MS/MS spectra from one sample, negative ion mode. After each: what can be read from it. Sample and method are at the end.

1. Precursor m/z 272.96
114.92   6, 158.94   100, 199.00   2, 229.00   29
Reads as inorganic or metal-containing ion.

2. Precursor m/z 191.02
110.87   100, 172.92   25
Best ion formula, uncertain: C6H7O7-.

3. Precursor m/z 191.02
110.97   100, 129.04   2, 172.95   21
Best ion formula, uncertain: C6H7O7-.

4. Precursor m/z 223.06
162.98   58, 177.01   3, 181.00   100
Best ion formula, uncertain: C11H11O5-.

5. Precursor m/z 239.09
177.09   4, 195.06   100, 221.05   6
Best ion formula, uncertain: C12H15O5-.

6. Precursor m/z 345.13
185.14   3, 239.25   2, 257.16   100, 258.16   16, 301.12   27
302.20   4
Best ion formula, uncertain: C19H21O6-.

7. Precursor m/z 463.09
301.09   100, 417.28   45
Best ion formula, uncertain: C21H19O12-.

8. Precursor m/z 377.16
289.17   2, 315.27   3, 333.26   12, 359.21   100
Best ion formula, uncertain: C20H25O7-.

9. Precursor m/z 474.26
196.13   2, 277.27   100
Best ion formula, uncertain: C23H41NO7P-.

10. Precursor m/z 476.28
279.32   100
Best ion formula, uncertain: C23H43NO7P-.

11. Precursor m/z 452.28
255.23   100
Tentatively the lipid LPE 16:0 (C21H44NO7P, [M-H]-).

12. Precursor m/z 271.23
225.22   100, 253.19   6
Best ion formula, uncertain: C16H31O3-.

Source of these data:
Mass spectrometer: LTQ-FT
